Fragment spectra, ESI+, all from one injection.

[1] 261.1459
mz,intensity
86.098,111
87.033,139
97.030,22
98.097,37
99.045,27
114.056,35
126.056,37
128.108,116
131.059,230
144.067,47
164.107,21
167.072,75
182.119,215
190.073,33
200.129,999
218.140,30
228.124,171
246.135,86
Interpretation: Tentative composition C11H21N2O5+. (p = 0.86). tR 0.4 min.
Peaks:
m/z 200.129 C10H18NO3+ (loss of CH3NO2)
m/z 182.119 C10H16NO2+ (loss of CH5NO3)
m/z 167.072 C9H11O3+ (loss of C2H10N2O2)
m/z 144.067 C6H10NO3+
m/z 128.108 C7H14NO+
m/z 86.098 C5H12N+

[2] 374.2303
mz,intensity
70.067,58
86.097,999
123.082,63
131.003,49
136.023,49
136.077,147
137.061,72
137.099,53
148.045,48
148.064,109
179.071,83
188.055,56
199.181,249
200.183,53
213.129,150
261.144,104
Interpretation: Low-mass fragments fit 123.082 C8H11O+, 86.097 C5H12N+. Tentative formulas, best first: C17H32N3O6+ (score 0.21, explains 64%). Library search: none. tR 1.5 min.

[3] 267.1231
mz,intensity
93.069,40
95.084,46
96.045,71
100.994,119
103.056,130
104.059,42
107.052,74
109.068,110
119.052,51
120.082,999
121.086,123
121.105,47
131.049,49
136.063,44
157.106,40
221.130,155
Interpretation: Low-mass fragments fit 120.082 C8H10N+, 103.056 C8H7+. No confident formula. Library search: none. tR 1.9 min.

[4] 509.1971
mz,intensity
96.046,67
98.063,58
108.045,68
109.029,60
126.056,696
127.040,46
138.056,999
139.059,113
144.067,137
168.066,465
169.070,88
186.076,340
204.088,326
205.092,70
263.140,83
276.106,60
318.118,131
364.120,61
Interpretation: Low-mass fragments fit 144.067 C6H10NO3+, 126.056 C6H8NO2+, 96.046 C5H6NO+. No confident formula. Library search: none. tR 1.4 min.

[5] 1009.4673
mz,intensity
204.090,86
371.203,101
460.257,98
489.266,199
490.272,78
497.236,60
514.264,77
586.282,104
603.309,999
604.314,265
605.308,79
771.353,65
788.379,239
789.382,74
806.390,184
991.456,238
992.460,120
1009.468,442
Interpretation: Losses from the precursor: H2O to 991.456, C8H13NO5 to 806.390. No confident formula. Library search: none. tR 0.9 min.

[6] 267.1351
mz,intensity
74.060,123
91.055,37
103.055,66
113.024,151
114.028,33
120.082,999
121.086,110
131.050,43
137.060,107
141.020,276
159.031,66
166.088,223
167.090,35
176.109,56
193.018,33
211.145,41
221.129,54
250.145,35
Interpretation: Likely H-Thr-Phe-OH, CC(O)C(N)C(=O)NC(Cc1ccccc1)C(=O)O or a close isomer (C13H18N2O4, [M+H]+). Class: Carboxylic acids and derivatives. (p = 0.82). tR 1.1 min.
Candidates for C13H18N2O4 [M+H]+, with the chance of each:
H-Thr-Phe-OH, CC(O)C(N)C(=O)NC(Cc1ccccc1)C(=O)O 0.82
not listed 0.18
Peaks:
m/z 211.145 C11H19N2O2+ (loss of C2O2)
m/z 176.109 C11H14NO+ (loss of C2H5NO3)
m/z 166.088 C9H12NO2+
m/z 141.020 C6H5O4+
m/z 137.060 C8H9O2+
m/z 131.050 C9H7O+
m/z 120.082 C8H10N+
m/z 113.024 C5H5O3+
m/z 103.055 C8H7+
m/z 74.060 C3H8NO+

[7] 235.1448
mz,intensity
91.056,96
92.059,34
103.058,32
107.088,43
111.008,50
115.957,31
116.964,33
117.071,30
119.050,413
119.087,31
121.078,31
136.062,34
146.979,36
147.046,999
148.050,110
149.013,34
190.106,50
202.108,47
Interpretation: Low-mass fragments fit 91.056 C7H7+. Tentative formulas, best first: C13H19N2O2+ (score 0.45, explains 48%). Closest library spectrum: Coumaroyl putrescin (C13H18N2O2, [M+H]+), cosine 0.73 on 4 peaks; too weak to name it. tR 1.4 min.

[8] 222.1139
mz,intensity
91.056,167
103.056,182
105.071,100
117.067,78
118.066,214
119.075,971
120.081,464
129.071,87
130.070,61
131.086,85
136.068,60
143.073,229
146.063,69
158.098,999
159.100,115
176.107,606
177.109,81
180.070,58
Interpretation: [M+H]+ of C12H15NO3; best candidate, uncertain: 2-(2-oxopropylamino)-3-phenylpropanoic acid, CC(=O)CNC(Cc1ccccc1)C(=O)O. (p = 0.61). tR 0.8 min.
Candidates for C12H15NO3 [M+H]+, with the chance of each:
2-(2-oxopropylamino)-3-phenylpropanoic acid, CC(=O)CNC(Cc1ccccc1)C(=O)O 0.61
not listed 0.39
Peaks:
m/z 176.107 C11H14NO+ (loss of CH2O2)
m/z 158.098 C11H12N+ (loss of CH2O2 + H2O)
m/z 143.073 C7H11O3+ (loss of C5H5N)
m/z 131.086 C10H11+ (loss of C2H5NO3)
m/z 129.071 C10H9+ (loss of C2H7NO3)
m/z 120.081 C8H10N+
m/z 119.075 C8H9N+•
m/z 118.066 C8H8N+
m/z 105.071 C8H9+
m/z 103.056 C8H7+

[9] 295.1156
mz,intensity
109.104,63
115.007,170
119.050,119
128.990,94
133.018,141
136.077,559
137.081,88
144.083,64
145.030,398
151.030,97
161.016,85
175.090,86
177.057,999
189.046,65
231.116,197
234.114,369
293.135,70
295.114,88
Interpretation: No confident formula. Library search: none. tR 2.2 min.

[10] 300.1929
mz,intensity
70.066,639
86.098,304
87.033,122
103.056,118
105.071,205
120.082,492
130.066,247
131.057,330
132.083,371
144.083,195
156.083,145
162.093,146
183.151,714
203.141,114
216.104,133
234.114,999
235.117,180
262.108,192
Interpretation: Low-mass fragments fit 120.082 C8H10N+, 105.071 C8H9+, 86.098 C5H12N+, 70.066 C4H8N+. Tentative formulas, best first: C14H26N3O4+ (score 0.15, explains 72%). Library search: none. tR 0.8 min.

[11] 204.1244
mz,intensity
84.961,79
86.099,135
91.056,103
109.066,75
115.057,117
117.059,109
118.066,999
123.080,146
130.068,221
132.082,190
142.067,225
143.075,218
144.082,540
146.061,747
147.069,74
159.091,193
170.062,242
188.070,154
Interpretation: Tentative composition C9H18NO4+. The call may need more than this one scan. Some main peaks are unassigned, so the spectrum may be mixed. tR 1.1 min.

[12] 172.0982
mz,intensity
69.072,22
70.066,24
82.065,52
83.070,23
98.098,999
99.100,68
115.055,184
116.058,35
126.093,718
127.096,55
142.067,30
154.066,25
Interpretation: C8H14NO3+; most likely C8H13NO3 as [M+H]+. No structure assigned. (p = 0.79). tR 1.6 min.
Peaks:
m/z 126.093 C7H12NO+ (loss of CH2O2)
m/z 98.098 C6H12N+ (loss of C2H2O3)
m/z 82.065 C5H8N+ (loss of C3H6O3)

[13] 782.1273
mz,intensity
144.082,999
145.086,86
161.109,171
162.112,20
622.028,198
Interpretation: Low-mass fragments fit 161.109 C10H13N2+, 144.082 C10H10N+. No confident formula. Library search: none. tR 1.4 min.

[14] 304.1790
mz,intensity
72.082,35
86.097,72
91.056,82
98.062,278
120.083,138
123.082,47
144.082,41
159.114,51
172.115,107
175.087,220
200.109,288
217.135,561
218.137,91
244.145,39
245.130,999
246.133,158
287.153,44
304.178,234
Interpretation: Likely N=C(N)NCCCC1NC(=O)C(Cc2ccccc2)NC1=O or a close isomer (C15H21N5O2, [M+H]+). Class: Carboxylic acids and derivatives. (p = 0.74). tR 1.0 min.
Candidates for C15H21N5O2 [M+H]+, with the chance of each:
N=C(N)NCCCC1NC(=O)C(Cc2ccccc2)NC1=O 0.74
not listed 0.26
Peaks:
m/z 304.178 precursor
m/z 287.153 C15H19N4O2+ (loss of NH3)
m/z 245.130 C14H17N2O2+ (loss of CH5N3)
m/z 217.135 C13H17N2O+ (loss of C2H5N3O)
m/z 200.109 C13H14NO+
m/z 175.087 C10H11N2O+
m/z 172.115 C12H14N+
m/z 159.114 C7H15N2O2+
m/z 144.082 C10H10N+
m/z 123.082 C8H11O+
m/z 120.083 C8H10N+
m/z 98.062 C5H8NO+
m/z 91.056 C7H7+
m/z 86.097 C5H12N+

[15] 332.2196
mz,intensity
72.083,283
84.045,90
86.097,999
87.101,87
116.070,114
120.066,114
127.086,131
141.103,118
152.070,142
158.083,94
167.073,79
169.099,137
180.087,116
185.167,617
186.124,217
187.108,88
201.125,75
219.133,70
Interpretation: C15H30N3O5+; most likely C15H29N3O5 as [M+H]+. No structure assigned. (p = 0.77). tR 0.9 min.
Candidates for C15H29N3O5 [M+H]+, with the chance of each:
Leu-Val-Thr, CC(C)CC(N)C(=O)NC(C(=O)NC(C(=O)O)C(C)O)C(C)C 0.21
Leu-Thr-Val, CC(C)CC(N)C(=O)NC(C(=O)NC(C(=O)O)C(C)C)C(C)O 0.15
Leu-Ile-Ser, CCC(C)C(NC(=O)C(N)CC(C)C)C(=O)NC(CO)C(=O)O 0.05
not listed 0.59
Peaks:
m/z 201.125 C9H17N2O3+
m/z 185.167 C10H21N2O+
m/z 169.099 C8H13N2O2+
m/z 158.083 C7H12NO3+
m/z 141.103 C7H13N2O+
m/z 120.066 C4H10NO3+
m/z 86.097 C5H12N+
m/z 84.045 C4H6NO+

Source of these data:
Organism or sample type: Zea mays
MS platform: maXis
Preparation in this study: Foodomics extraction protocol for silage samples; LC-MS on a maXis QTOF instrument.
Sample metadata: material: corn silage
Dataset: Corn silage samples 2017-2018
Repository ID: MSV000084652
